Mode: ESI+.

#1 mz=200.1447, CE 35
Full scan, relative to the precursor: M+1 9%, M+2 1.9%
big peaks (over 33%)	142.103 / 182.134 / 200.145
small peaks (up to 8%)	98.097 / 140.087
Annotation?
Neutral losses: H2O to 182.134. RT 148 s.

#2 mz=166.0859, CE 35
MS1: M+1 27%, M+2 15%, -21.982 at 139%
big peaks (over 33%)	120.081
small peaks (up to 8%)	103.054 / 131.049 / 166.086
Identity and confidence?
Neutral losses: CH2O2 to 120.081. Low-mass fragments fit 120.081 C8H10N+. Often a marker: 120.081 (phenylalanine immonium); isomers are possible. RT 267 s.

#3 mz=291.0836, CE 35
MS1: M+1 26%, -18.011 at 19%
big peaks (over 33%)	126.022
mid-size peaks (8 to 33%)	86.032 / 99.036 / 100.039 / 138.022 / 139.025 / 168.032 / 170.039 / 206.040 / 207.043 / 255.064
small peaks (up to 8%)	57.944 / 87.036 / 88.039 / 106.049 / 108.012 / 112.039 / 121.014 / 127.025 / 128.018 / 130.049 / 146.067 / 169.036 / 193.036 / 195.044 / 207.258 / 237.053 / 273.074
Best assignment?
Neutral losses: 2 H2O to 255.064. Low-mass fragments fit 130.049 C5H8NO3+, 100.039 C4H6NO2+, 88.039 C3H6NO2+. RT 475 s.

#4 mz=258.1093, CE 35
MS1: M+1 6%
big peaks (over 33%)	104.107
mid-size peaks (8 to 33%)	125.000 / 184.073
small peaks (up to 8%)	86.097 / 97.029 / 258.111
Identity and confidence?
Tentative formulas, best first: C8H21NO6P+ (score 0.83, explains 90%); C13H17NNaO3+ (score 0.09, explains 90%). If C8H21NO6P+: fragment formulas: 184.073 C5H15NO4P+, 125.000 C2H6O4P+, 104.107 C5H14NO+, 86.097 C5H12N+. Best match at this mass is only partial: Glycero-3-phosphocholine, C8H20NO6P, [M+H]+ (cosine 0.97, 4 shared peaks). RT 503 s.

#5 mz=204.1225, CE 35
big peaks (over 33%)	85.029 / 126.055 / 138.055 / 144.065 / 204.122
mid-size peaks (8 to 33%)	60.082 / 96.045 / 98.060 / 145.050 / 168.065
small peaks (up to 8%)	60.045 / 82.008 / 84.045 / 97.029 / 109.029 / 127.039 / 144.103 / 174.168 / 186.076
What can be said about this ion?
Tentatively Acetylcarnitine, CC(=O)OC(CC(=O)O)C[N+](C)(C)C or a related isomer (C9H18NO4, [M]+). Estimated probability 0.57. The spectrum may be mixed. RT 510 s.
Peak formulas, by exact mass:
204.122: C9H18NO4+ (precursor)
145.050: C6H9O4+ loss of C3H9N
144.103: C7H14NO2+ loss of C2H4O2
144.065: C6H10NO3+ loss of C3H8O
138.055: C7H8NO2+ loss of C2H10O2
126.055: C6H8NO2+ loss of C3H10O2
98.060: C5H8NO+
97.029: C5H5O2+
96.045: C5H6NO+
85.029: C4H5O2+
84.045: C4H6NO+
60.082: C3H10N+
Possible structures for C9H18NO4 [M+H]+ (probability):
Acetylcarnitine, CC(=O)OC(CC(=O)O)C[N+](C)(C)C (0.30)
not listed (0.70)

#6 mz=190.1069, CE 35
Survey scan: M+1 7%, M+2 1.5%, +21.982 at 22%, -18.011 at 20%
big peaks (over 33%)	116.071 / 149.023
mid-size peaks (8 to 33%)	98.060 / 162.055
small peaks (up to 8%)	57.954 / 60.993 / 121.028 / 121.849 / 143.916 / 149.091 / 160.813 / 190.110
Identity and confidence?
Ion formula C8H16NO4+; adduct and structure open. Class: Carboxylic acids and derivatives. A better scan would help confirm this. Estimated probability 0.98. RT 1468 s.
Peak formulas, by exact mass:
190.110: C8H16NO4+ (precursor)
116.071: C5H10NO2+ loss of C3H6O2
98.060: C5H8NO+ loss of C3H8O3
60.993: CHO3+

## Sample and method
Sample origin: Mus musculus
Instrument: Thermo Q Exactive Orbitrap
Preparation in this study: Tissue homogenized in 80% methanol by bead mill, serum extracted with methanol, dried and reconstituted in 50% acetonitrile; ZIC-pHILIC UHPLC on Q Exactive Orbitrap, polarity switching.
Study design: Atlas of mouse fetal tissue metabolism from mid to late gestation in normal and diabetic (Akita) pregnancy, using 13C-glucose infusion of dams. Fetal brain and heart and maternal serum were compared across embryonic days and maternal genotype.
Run details: treatment: 13C-glucose infusion of dam for 3 hours; time: embryonic day 12; genotype: Akita diabetic dam; health: diabetic pregnancy (hyperglycemic); material: fetal heart
Dataset: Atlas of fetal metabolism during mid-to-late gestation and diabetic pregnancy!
